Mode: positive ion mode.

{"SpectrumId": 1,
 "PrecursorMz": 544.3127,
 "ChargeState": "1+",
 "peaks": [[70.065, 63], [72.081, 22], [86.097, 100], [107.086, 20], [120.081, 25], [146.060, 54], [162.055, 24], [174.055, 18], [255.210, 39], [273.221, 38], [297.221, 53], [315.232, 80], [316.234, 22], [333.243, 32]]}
By mass alone: 120.081 C8H10N+, 107.086 C8H11+, 86.097 C5H12N+, 72.081 C4H10N+, 70.065 C4H8N+. Often a marker: 120.081 (phenylalanine immonium), 86.097 (leucine or isoleucine immonium), 70.065 (proline immonium); isomers are possible. It comes off at 160 s.

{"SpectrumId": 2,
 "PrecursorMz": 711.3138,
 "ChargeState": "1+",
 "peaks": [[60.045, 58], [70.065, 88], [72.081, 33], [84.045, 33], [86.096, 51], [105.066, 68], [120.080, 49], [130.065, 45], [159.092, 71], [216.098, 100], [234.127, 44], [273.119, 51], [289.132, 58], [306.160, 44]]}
Ion formula probably C33H43N8O10+. It comes off at 132 s.
Ranked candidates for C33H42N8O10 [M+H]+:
NC(=O)CCC(NC(=O)C(CO)NC(=O)C(Cc1ccccc1)NC(=O)C(N)Cc1c[nH]c2ccccc12)C(=O)NCC(=O)NC(CO)C(=O)O (in silico), p=0.18
something else, p=0.82
Assigned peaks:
306.160 C19H20N3O+
234.127 C17H16N+
159.092 C10H11N2+
130.065 C9H8N+
120.080 C8H10N+
105.066 C3H9N2O2+
86.096 C5H12N+
84.045 C4H6NO+
72.081 C4H10N+
70.065 C4H8N+
60.045 C2H6NO+

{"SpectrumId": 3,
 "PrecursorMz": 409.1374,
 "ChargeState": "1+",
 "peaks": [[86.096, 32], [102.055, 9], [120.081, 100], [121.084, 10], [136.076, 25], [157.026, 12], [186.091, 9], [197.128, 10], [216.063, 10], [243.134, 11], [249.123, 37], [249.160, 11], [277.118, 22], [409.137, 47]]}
By mass alone: 120.081 C8H10N+, 102.055 C4H8NO2+, 86.096 C5H12N+. Often a marker: 120.081 (phenylalanine immonium), 86.096 (leucine or isoleucine immonium); isomers are possible. It comes off at 153 s.

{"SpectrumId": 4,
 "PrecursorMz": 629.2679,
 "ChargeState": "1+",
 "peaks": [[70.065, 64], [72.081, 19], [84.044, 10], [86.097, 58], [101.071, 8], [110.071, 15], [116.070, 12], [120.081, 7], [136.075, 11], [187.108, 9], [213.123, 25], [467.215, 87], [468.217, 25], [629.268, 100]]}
Mass differences fit C6H10O5 to 467.215. By mass alone: 120.081 C8H10N+, 116.070 C5H10NO2+, 101.071 C4H9N2O+, 86.097 C5H12N+, 84.044 C4H6NO+, 72.081 C4H10N+, 70.065 C4H8N+. Often a marker: 86.097 (leucine or isoleucine immonium), 70.065 (proline immonium); isomers are possible. It comes off at 143 s.

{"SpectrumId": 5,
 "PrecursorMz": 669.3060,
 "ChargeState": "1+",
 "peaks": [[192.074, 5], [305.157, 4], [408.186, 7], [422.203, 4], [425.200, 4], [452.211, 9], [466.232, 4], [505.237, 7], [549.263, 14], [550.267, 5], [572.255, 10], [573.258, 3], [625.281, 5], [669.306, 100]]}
Likely formula C27H46N6O12 ([M+Na]+, ion C27H46N6NaO12+). This ion alone may not settle the call. It comes off at 95 s.
Assigned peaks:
669.306 C27H46N6NaO12+ (precursor)
192.074 C7H11N3NaO2+

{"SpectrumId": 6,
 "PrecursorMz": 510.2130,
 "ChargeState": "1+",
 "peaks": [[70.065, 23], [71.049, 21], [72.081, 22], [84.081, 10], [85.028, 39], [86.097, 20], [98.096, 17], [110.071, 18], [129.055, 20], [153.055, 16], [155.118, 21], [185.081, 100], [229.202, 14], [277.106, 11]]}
By mass alone: 98.096 C6H12N+, 86.097 C5H12N+, 85.028 C4H5O2+, 84.081 C5H10N+, 72.081 C4H10N+, 70.065 C4H8N+. Often a marker: 86.097 (leucine or isoleucine immonium), 70.065 (proline immonium); isomers are possible. It comes off at 113 s.

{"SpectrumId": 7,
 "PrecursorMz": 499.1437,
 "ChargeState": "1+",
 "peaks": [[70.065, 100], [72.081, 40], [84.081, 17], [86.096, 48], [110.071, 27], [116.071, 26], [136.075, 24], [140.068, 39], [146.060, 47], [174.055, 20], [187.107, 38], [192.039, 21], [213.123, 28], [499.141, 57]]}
By mass alone: 116.071 C5H10NO2+, 86.096 C5H12N+, 84.081 C5H10N+, 72.081 C4H10N+, 70.065 C4H8N+. Often a marker: 86.096 (leucine or isoleucine immonium), 84.081 (lysine or pipecolate immonium), 70.065 (proline immonium); isomers are possible. It comes off at 102 s.

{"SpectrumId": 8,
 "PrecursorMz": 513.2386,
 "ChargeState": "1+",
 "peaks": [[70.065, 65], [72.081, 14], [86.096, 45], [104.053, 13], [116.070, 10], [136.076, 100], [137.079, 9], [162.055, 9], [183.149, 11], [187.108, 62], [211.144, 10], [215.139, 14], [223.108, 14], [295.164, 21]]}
Tentative formulas, best first: C19H37N4O12+ (92% of fragment height). By mass alone: 116.070 C5H10NO2+, 86.096 C5H12N+, 72.081 C4H10N+, 70.065 C4H8N+. Often a marker: 86.096 (leucine or isoleucine immonium), 70.065 (proline immonium); isomers are possible. It comes off at 146 s.

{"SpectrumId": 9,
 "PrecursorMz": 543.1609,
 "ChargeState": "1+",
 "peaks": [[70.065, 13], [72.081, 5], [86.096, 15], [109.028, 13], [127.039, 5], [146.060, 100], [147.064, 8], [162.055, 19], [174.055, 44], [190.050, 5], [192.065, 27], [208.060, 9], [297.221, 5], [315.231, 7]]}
By mass alone: 86.096 C5H12N+, 70.065 C4H8N+. It comes off at 163 s.

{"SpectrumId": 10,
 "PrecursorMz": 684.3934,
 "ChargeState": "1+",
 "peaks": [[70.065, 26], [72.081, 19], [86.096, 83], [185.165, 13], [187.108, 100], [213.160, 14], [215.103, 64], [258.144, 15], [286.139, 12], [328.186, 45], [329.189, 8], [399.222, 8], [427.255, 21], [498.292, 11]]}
Ion formula probably C31H54N7O10+. This scan alone may not settle the call. It comes off at 135 s.
Assigned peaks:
498.292 C23H40N5O7+
213.160 C11H21N2O2+
187.108 C8H15N2O3+
185.165 C10H21N2O+
86.096 C5H12N+
72.081 C4H10N+
70.065 C4H8N+

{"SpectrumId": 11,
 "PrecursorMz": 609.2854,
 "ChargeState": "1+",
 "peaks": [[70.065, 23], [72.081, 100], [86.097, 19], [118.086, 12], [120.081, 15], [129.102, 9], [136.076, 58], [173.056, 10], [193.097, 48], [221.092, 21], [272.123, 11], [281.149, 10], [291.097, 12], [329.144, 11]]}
Tentative formulas, best first: C26H45N2O14+ (91% of fragment height). By mass alone: 120.081 C8H10N+, 118.086 C5H12NO2+, 86.097 C5H12N+, 72.081 C4H10N+, 70.065 C4H8N+. Often a marker: 86.097 (leucine or isoleucine immonium), 70.065 (proline immonium); isomers are possible. It comes off at 127 s.

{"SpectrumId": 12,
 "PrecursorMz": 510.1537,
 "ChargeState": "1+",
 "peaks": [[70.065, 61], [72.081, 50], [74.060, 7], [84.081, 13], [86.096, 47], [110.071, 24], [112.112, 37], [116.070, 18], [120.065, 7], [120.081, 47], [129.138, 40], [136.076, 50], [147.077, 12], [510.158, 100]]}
By mass alone: 129.138 C7H17N2+, 120.081 C8H10N+, 120.065 C4H10NO3+, 116.070 C5H10NO2+, 112.112 C7H14N+, 86.096 C5H12N+, 84.081 C5H10N+, 74.060 C3H8NO+, 72.081 C4H10N+, 70.065 C4H8N+. Often a marker: 120.081 (phenylalanine immonium), 86.096 (leucine or isoleucine immonium), 84.081 (lysine or pipecolate immonium); isomers are possible. It comes off at 101 s.

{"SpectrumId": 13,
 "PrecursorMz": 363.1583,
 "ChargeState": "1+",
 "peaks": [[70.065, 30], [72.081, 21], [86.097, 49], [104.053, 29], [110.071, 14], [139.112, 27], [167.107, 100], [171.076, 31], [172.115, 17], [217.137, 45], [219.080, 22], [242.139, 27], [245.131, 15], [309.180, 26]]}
Tentative formulas, best first: C15H27N2O6S+ (91% of fragment height). By mass alone: 86.097 C5H12N+, 72.081 C4H10N+, 70.065 C4H8N+. Often a marker: 86.097 (leucine or isoleucine immonium), 70.065 (proline immonium); isomers are possible. It comes off at 84 s.

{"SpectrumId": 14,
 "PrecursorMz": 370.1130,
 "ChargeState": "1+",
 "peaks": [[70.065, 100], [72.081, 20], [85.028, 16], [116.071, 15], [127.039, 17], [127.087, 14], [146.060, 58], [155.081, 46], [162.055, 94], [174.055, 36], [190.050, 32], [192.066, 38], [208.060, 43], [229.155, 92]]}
Ion formula probably C16H20NO9+. It comes off at 93 s.
Assigned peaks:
208.060 C10H10NO4+
192.066 C10H10NO3+
190.050 C10H8NO3+
174.055 C10H8NO2+
162.055 C9H8NO2+
146.060 C9H8NO+
127.039 C6H7O3+
116.071 C5H10NO2+
85.028 C4H5O2+
72.081 C4H10N+
70.065 C4H8N+

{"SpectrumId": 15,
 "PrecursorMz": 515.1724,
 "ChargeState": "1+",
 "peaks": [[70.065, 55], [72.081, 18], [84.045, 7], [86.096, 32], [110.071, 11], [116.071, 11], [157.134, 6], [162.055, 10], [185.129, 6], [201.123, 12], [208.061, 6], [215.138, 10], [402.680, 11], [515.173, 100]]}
Tentative formulas, best first: C18H31N2O15+ (89% of fragment height). By mass alone: 116.071 C5H10NO2+, 86.096 C5H12N+, 84.045 C4H6NO+, 72.081 C4H10N+, 70.065 C4H8N+. Often a marker: 86.096 (leucine or isoleucine immonium), 70.065 (proline immonium); isomers are possible. It comes off at 112 s.

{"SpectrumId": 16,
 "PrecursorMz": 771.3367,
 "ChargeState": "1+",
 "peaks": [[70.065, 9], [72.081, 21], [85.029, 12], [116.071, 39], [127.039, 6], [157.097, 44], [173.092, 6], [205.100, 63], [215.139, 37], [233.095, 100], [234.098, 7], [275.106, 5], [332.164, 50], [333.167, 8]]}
By mass alone: 116.071 C5H10NO2+, 85.029 C4H5O2+, 72.081 C4H10N+, 70.065 C4H8N+. It comes off at 99 s.

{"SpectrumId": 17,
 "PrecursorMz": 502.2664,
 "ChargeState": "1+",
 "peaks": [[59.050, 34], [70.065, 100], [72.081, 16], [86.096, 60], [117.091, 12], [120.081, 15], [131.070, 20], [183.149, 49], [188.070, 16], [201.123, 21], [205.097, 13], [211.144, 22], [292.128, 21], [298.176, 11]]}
By mass alone: 120.081 C8H10N+, 86.096 C5H12N+, 72.081 C4H10N+, 70.065 C4H8N+, 59.050 C3H7O+. Often a marker: 120.081 (phenylalanine immonium), 86.096 (leucine or isoleucine immonium), 70.065 (proline immonium); isomers are possible. It comes off at 158 s.

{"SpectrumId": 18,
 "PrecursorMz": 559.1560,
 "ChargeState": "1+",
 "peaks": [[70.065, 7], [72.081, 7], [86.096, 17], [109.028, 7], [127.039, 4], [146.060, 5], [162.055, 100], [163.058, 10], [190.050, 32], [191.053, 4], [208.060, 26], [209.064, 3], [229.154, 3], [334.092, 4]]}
By mass alone: 86.096 C5H12N+, 72.081 C4H10N+, 70.065 C4H8N+. Often a marker: 86.096 (leucine or isoleucine immonium); isomers are possible. It comes off at 150 s.

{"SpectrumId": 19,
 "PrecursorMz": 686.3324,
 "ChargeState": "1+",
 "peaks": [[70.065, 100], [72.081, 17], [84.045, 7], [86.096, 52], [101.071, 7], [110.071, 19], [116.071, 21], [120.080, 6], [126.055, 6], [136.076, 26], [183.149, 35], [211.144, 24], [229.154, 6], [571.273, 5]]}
By mass alone: 120.080 C8H10N+, 116.071 C5H10NO2+, 101.071 C4H9N2O+, 86.096 C5H12N+, 84.045 C4H6NO+, 72.081 C4H10N+, 70.065 C4H8N+. Often a marker: 86.096 (leucine or isoleucine immonium), 70.065 (proline immonium); isomers are possible. It comes off at 130 s.

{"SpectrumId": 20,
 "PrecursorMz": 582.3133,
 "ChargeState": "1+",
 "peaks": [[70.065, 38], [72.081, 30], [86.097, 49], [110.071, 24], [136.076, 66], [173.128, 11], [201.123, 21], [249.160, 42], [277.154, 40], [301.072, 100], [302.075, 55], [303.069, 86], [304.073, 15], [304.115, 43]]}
By mass alone: 86.097 C5H12N+, 72.081 C4H10N+, 70.065 C4H8N+. Often a marker: 86.097 (leucine or isoleucine immonium), 70.065 (proline immonium); isomers are possible. It comes off at 118 s.

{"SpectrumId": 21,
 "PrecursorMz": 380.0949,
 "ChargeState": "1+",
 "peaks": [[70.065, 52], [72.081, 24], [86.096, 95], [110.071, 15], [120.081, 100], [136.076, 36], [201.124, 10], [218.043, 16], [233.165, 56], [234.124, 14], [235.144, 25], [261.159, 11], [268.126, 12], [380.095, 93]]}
Mass differences fit C6H10O5 to 218.043. By mass alone: 120.081 C8H10N+, 86.096 C5H12N+, 72.081 C4H10N+, 70.065 C4H8N+. Often a marker: 120.081 (phenylalanine immonium), 86.096 (leucine or isoleucine immonium), 70.065 (proline immonium); isomers are possible. It comes off at 116 s.

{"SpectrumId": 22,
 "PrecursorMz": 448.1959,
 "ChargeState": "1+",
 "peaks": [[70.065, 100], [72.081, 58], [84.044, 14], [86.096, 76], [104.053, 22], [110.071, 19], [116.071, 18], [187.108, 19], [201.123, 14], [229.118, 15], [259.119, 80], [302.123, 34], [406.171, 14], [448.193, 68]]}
Ion formula probably C19H26N7O6+. It comes off at 98 s.
Assigned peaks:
448.193 C19H26N7O6+ (precursor)
406.171 C18H24N5O6+ (CH2N2 lost)
302.123 C14H16N5O3+
229.118 C10H17N2O4+
201.123 C9H17N2O3+
187.108 C8H15N2O3+
116.071 C5H10NO2+
110.071 C5H8N3+
86.096 C5H12N+
84.044 C4H6NO+
72.081 C4H10N+
70.065 C4H8N+

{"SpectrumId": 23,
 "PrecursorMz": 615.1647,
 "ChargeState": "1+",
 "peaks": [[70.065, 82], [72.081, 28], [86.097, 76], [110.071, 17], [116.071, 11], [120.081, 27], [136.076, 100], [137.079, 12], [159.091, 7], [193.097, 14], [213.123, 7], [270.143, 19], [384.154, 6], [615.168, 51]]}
By mass alone: 120.081 C8H10N+, 116.071 C5H10NO2+, 86.097 C5H12N+, 72.081 C4H10N+, 70.065 C4H8N+. Often a marker: 120.081 (phenylalanine immonium), 86.097 (leucine or isoleucine immonium), 70.065 (proline immonium); isomers are possible. It comes off at 163 s.

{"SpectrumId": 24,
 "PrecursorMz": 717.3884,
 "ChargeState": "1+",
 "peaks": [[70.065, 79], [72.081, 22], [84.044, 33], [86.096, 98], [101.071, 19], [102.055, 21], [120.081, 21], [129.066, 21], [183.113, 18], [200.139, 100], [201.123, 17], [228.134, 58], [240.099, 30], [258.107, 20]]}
By mass alone: 120.081 C8H10N+, 102.055 C4H8NO2+, 101.071 C4H9N2O+, 86.096 C5H12N+, 84.044 C4H6NO+, 72.081 C4H10N+, 70.065 C4H8N+. Often a marker: 120.081 (phenylalanine immonium), 86.096 (leucine or isoleucine immonium), 84.044 (glutamate or glutamine fragment); isomers are possible. It comes off at 128 s.

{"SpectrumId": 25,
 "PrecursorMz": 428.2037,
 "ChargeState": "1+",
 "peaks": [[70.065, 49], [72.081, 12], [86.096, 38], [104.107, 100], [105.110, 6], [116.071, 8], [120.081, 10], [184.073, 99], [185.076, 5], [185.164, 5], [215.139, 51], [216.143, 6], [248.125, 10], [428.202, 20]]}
Likely the lipid LPC 9:1;O2 (C17H34NO9P, [M+H]+). It comes off at 132 s.
Assigned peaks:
428.202 C17H35NO9P+ (precursor)
184.073 C5H15NO4P+
120.081 C8H10N+
116.071 C5H10NO2+
104.107 C5H14NO+
86.096 C5H12N+
72.081 C4H10N+
70.065 C4H8N+

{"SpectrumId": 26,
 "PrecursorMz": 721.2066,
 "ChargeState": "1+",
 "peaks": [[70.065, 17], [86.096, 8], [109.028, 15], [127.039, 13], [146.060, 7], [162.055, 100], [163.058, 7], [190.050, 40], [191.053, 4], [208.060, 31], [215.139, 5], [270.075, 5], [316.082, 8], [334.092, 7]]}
By mass alone: 86.096 C5H12N+, 70.065 C4H8N+. Often a marker: 70.065 (proline immonium); isomers are possible. It comes off at 141 s.

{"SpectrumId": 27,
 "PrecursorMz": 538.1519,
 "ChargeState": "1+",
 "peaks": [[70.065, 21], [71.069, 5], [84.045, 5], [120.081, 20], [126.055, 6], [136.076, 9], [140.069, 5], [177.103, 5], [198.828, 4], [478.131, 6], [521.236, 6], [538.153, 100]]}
Mass differences fit C2H4O2 to 478.131. By mass alone: 120.081 C8H10N+, 84.045 C4H6NO+, 70.065 C4H8N+. Often a marker: 120.081 (phenylalanine immonium), 84.045 (glutamate or glutamine fragment), 70.065 (proline immonium); isomers are possible. It comes off at 82 s.

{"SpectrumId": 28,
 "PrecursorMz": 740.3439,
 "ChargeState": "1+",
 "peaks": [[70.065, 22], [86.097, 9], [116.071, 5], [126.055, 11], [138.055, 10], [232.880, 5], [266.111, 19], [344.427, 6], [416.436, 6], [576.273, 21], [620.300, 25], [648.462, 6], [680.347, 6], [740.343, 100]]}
By mass alone: 116.071 C5H10NO2+, 86.097 C5H12N+, 70.065 C4H8N+. Often a marker: 86.097 (leucine or isoleucine immonium), 70.065 (proline immonium); isomers are possible. It comes off at 104 s.

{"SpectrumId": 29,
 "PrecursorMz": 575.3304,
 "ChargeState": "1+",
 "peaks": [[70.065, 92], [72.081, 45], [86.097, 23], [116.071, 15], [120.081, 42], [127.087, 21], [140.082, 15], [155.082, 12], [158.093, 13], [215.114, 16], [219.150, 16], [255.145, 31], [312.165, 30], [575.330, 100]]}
Likely formula C27H42N8O6 ([M+H]+, ion C27H43N8O6+). It comes off at 96 s.
Assigned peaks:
575.330 C27H43N8O6+ (precursor)
255.145 C11H19N4O3+
219.150 C13H19N2O+
215.114 C8H15N4O3+
158.093 C6H12N3O2+
155.082 C7H11N2O2+
140.082 C6H10N3O+
127.087 C6H11N2O+
120.081 C8H10N+
116.071 C5H10NO2+
86.097 C5H12N+
72.081 C4H10N+
70.065 C4H8N+

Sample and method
Organism or sample type: Mus musculus
Instrument: Q Exactive
Sample: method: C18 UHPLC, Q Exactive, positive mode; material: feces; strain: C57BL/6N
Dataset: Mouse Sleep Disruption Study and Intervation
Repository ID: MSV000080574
